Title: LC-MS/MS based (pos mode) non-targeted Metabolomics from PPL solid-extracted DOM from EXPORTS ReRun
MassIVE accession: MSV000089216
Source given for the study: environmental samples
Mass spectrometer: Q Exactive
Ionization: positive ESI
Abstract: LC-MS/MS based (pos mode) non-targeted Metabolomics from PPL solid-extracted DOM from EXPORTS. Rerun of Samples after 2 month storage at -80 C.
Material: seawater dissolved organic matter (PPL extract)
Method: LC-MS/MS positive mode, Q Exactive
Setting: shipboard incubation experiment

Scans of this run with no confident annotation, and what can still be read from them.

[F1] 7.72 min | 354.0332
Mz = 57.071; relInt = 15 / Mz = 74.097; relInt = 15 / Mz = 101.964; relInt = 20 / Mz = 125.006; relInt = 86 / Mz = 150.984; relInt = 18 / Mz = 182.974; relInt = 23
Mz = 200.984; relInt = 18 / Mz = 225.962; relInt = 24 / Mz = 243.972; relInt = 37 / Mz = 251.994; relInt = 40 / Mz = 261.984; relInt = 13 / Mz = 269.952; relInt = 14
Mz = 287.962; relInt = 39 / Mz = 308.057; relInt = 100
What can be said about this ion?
Reads as inorganic or metal-containing ion. Estimated probability 0.80.

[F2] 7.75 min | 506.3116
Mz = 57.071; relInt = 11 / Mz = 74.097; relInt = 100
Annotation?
Tentative composition C28H44NO7+. A better scan would help confirm this. Estimated probability 0.77.
Assigned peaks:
- 57.071 C4H9+
- 74.097 C4H12N+

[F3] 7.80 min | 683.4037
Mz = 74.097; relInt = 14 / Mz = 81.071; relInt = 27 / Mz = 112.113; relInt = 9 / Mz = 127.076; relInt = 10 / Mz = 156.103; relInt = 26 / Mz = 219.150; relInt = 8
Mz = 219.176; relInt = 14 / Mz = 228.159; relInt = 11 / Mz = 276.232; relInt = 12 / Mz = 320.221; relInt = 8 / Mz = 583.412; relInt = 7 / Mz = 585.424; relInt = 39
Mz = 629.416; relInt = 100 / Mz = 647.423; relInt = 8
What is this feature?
Fragments with one fitting formula: 156.103 C8H14NO2+, 127.076 C7H11O2+, 112.113 C7H14N+, 74.097 C4H12N+.

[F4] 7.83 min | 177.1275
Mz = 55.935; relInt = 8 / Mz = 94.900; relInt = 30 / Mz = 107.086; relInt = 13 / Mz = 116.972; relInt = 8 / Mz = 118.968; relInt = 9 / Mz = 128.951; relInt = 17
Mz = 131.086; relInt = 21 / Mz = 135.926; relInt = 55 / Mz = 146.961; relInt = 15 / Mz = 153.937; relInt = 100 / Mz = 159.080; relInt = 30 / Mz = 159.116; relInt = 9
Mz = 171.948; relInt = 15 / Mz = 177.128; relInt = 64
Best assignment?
Likely formula C12H16O ([M+H]+, ion C12H17O+). Some main peaks are unassigned, so the spectrum may be mixed.

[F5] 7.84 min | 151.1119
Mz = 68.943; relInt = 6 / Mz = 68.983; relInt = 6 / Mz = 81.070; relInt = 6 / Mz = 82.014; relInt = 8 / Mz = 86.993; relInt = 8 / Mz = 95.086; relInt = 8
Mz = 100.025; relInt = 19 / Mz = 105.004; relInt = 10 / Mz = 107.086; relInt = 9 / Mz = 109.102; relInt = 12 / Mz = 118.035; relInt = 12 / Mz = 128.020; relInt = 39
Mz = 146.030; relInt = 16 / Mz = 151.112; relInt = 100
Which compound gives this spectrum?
Composition C10H15O+; not identified further.

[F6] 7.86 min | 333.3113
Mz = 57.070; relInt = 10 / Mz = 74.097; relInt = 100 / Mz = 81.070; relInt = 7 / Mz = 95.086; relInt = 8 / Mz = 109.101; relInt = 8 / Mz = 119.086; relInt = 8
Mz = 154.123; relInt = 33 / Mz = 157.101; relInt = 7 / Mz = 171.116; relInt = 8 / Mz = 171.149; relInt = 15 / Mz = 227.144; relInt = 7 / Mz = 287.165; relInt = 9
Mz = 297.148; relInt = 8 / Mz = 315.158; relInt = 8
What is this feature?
Fragments with one fitting formula: 119.086 C9H11+, 109.101 C8H13+, 95.086 C7H11+, 81.070 C6H9+, 74.097 C4H12N+, 57.070 C4H9+. Ranked ion formulas (unconfirmed): C18H41N2O3+, score 0.47.

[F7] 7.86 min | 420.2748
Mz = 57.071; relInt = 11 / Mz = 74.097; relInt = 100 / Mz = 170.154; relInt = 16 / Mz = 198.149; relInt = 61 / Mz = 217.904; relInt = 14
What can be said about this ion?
Tentative composition C24H38NO5+. Another ion of the same compound would help confirm this. Estimated probability 0.66.
Assigned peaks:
- 57.071 C4H9+
- 74.097 C4H12N+
- 170.154 C10H20NO+
- 198.149 C11H20NO2+

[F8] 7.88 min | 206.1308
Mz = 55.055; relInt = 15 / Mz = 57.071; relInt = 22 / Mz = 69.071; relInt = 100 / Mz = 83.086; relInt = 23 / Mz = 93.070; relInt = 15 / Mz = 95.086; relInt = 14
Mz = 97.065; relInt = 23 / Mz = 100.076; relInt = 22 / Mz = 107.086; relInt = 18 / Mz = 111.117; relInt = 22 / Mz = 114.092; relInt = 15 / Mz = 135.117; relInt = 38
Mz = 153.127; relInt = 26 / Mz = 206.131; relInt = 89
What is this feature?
Fragments with one fitting formula: 153.127 C10H17O+, 135.117 C10H15+, 114.092 C6H12NO+, 111.117 C8H15+, 107.086 C8H11+, 100.076 C5H10NO+, 97.065 C6H9O+, 95.086 C7H11+, 93.070 C7H9+, 83.086 C6H11+, 69.071 C5H9+.

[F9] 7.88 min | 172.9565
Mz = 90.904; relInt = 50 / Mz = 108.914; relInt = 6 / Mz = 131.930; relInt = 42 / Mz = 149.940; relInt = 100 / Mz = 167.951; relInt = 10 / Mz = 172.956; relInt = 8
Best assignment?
Reads as inorganic or metal-containing ion. Estimated probability 0.80.

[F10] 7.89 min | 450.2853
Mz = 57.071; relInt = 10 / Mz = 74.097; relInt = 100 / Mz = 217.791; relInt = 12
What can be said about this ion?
Fragments with one fitting formula: 74.097 C4H12N+. Ranked ion formulas (unconfirmed): C25H40NO6+, score 0.31.

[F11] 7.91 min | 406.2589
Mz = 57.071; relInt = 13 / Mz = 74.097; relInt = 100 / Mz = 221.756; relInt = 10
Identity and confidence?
Tentative composition C23H36NO5+. Estimated probability 0.65.
Assigned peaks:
- 57.071 C4H9+
- 74.097 C4H12N+

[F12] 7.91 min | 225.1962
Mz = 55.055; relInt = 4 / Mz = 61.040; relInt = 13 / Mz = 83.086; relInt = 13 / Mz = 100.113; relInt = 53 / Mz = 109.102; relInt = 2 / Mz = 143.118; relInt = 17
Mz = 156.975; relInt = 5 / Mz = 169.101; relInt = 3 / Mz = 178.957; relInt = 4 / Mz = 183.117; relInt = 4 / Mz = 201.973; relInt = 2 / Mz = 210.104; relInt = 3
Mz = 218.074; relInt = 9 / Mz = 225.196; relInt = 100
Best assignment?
Likely Dicyclohexylurea, O=C(NC1CCCCC1)NC1CCCCC1 (C13H24N2O, [M+H]+). Likely class: Organic carbonic acids and derivatives. Estimated probability 0.81.
Ranked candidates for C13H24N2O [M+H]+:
- 0.81 Dicyclohexylurea, O=C(NC1CCCCC1)NC1CCCCC1
- 0.19 none of these
Assigned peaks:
- 55.055 C4H7+ (loss of C9H18N2O)
- 83.086 C6H11+ from *C1CCCCC1
- 100.113 C6H14N+ from *NC1CCCCC1
- 109.102 C8H13+ (loss of C5H12N2O)
- 143.118 C7H15N2O+ from *NC(=O)NC1CCCCC1
- 225.196 C13H25N2O+ (precursor)

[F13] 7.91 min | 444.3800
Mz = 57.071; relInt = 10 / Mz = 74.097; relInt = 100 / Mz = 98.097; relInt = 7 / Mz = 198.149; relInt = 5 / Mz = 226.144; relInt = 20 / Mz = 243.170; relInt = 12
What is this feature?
Ranked ion formulas (unconfirmed): C24H50N3O4+, score 0.68. Top candidate: [M+H]+ of C24H49N3O4. Under C24H50N3O4+: peaks explained: 226.144 C12H20NO3+, 198.149 C11H20NO2+, 98.097 C6H12N+, 74.097 C4H12N+, 57.071 C4H9+.

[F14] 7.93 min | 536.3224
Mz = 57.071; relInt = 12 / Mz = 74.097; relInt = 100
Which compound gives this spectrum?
Fragments with one fitting formula: 74.097 C4H12N+. Ranked ion formulas (unconfirmed): C29H46NO8+, score 0.34.

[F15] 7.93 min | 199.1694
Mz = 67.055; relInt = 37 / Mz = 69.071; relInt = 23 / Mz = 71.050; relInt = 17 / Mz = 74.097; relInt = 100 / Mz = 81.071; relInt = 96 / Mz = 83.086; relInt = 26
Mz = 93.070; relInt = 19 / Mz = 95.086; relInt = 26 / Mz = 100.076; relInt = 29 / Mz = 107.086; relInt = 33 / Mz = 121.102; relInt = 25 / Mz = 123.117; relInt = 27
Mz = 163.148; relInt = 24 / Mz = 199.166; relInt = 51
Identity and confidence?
Neutral losses: 2 H2O to 163.148. Fragments with one fitting formula: 123.117 C9H15+, 95.086 C7H11+, 83.086 C6H11+, 81.071 C6H9+.

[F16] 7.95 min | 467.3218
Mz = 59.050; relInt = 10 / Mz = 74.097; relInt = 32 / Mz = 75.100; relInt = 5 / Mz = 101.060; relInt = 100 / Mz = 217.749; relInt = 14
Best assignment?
Fragments with one fitting formula: 101.060 C5H9O2+, 74.097 C4H12N+.

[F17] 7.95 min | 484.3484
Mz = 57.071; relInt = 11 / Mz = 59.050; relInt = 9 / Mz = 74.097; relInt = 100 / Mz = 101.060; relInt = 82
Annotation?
Ranked ion formulas (unconfirmed): C23H50NO9+, score 0.63. Under C23H50NO9+: assigned ions: 101.060 C5H9O2+, 59.050 C3H7O+, 57.071 C4H9+.

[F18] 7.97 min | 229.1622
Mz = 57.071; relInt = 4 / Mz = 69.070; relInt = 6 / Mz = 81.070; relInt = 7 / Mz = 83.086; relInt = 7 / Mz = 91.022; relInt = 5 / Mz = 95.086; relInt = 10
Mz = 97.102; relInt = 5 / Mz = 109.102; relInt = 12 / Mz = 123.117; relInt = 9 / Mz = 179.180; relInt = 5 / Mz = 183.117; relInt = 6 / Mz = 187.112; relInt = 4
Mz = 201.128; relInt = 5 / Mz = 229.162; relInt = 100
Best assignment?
Tentative composition C13H25OS+. Estimated probability 0.56.
Assigned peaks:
- 57.071 C4H9+ (loss of C9H16OS)
- 69.070 C5H9+ (loss of C8H16OS)
- 81.070 C6H9+ (loss of C7H16OS)
- 83.086 C6H11+ (loss of C7H14OS)
- 91.022 C3H7OS+ (loss of C10H18)
- 95.086 C7H11+ (loss of C6H14OS)
- 97.102 C7H13+ (loss of C6H12OS)
- 109.102 C8H13+ (loss of C5H12OS)
- 123.117 C9H15+ (loss of C4H10OS)
- 179.180 C13H23+ (loss of H2OS)
- 229.162 C13H25OS+ (precursor)

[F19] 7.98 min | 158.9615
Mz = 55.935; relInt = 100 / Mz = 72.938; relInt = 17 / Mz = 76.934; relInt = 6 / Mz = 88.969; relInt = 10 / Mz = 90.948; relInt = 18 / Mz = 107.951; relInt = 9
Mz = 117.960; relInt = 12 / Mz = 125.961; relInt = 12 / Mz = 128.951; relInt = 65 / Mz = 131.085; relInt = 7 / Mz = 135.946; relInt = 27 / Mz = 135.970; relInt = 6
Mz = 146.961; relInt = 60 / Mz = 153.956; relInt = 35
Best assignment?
Reads as inorganic or metal-containing ion. Estimated probability 0.80.

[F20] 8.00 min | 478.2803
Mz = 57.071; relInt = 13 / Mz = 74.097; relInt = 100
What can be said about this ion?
Fragments with one fitting formula: 74.097 C4H12N+. Ranked ion formulas (unconfirmed): C26H40NO7+, score 0.34.

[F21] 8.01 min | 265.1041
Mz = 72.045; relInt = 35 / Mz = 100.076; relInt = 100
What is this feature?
Fragments with one fitting formula: 100.076 C5H10NO+, 72.045 C3H6NO+. Ranked ion formulas (unconfirmed): C10H21N2O2S2+, score 0.16.

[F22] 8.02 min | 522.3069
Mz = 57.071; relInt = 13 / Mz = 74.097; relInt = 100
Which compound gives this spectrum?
Tentative composition C28H44NO8+. Estimated probability 0.56.
Assigned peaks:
- 57.071 C4H9+
- 74.097 C4H12N+

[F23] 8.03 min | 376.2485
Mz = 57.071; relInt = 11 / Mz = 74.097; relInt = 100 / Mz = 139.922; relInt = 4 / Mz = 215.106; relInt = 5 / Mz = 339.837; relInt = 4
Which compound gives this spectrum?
Tentative composition C22H34NO4+. Estimated probability 0.78.
Assigned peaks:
- 57.071 C4H9+
- 74.097 C4H12N+

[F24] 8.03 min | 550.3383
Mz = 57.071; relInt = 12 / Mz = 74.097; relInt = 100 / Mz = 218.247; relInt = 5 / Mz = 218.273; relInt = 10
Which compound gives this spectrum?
Fragments with one fitting formula: 74.097 C4H12N+. Ranked ion formulas (unconfirmed): C30H48NO8+, score 0.27.

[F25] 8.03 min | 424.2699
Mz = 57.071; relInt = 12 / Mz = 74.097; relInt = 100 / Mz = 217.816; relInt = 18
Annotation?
Tentative composition C23H38NO6+. Estimated probability 0.56.
Assigned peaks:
- 57.071 C4H9+
- 74.097 C4H12N+

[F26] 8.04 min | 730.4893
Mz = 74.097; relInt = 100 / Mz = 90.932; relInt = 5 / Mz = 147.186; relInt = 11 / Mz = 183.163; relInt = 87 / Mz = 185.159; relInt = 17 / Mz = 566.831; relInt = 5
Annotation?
Fragments with one fitting formula: 74.097 C4H12N+. Ranked ion formulas (unconfirmed): C42H68NO9+, score 0.40.

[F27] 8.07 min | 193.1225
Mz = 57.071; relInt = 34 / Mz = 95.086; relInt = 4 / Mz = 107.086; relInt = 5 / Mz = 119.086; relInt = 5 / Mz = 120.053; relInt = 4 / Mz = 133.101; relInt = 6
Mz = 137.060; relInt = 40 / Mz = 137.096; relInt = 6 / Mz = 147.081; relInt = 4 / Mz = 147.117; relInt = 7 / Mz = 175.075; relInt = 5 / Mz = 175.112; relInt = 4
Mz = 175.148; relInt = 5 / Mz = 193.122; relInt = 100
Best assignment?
Likely formula C12H16O2 ([M+H]+, ion C12H17O2+). Estimated probability 0.75.
Assigned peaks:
- 57.071 C4H9+ (loss of C8H8O2)
- 95.086 C7H11+ (loss of C5H6O2)
- 107.086 C8H11+ (loss of C4H6O2)
- 119.086 C9H11+ (loss of C3H6O2)
- 133.101 C10H13+ (loss of C2H4O2)
- 137.060 C8H9O2+ (loss of C4H8)
- 137.096 C9H13O+ (loss of C3H4O)
- 147.081 C10H11O+ (loss of C2H6O)
- 147.117 C11H15+ (loss of CH2O2)
- 175.112 C12H15O+ (loss of H2O)
- 193.122 C12H17O2+ (precursor)

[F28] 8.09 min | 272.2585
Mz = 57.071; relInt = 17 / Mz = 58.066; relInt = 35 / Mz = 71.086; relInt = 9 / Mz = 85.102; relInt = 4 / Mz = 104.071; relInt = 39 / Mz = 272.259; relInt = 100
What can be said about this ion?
Likely 2-(Dodecyldimethylammonio)acetate, CCCCCCCCCCCC[N+](C)(C)CC(=O)[O-] or a close isomer (C16H33NO2, [M+H]+). Likely class: Carboxylic acids and derivatives. Estimated probability 0.82.
Ranked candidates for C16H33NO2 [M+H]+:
- 0.82 2-(Dodecyldimethylammonio)acetate, CCCCCCCCCCCC[N+](C)(C)CC(=O)[O-]
- 0.18 none of these
Assigned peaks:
- 57.071 C4H9+
- 58.066 C3H8N+
- 71.086 C5H11+
- 85.102 C6H13+ (loss of C10H21NO2)
- 104.071 C4H10NO2+ (loss of C12H24)
- 272.259 C16H34NO2+ (precursor)

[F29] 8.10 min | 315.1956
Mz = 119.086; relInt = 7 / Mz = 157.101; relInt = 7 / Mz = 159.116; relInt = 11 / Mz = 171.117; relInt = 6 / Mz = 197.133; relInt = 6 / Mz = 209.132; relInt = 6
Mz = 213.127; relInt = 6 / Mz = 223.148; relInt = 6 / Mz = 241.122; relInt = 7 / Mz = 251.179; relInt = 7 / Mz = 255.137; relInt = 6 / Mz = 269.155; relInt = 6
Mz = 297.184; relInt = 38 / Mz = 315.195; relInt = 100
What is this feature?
Composition C20H27O3+; not identified further. Estimated probability 1.00.
Assigned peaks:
- 119.086 C9H11+ (loss of C11H16O3)
- 157.101 C12H13+ (loss of C8H14O3)
- 171.117 C13H15+ (loss of C7H12O3)
- 197.133 C15H17+ (loss of C5H10O3)
- 213.127 C15H17O+ (loss of C5H10O2)
- 241.122 C16H17O2+ (loss of C4H10O)
- 269.155 C18H21O2+ (loss of C2H6O)
- 315.195 C20H27O3+ (precursor)
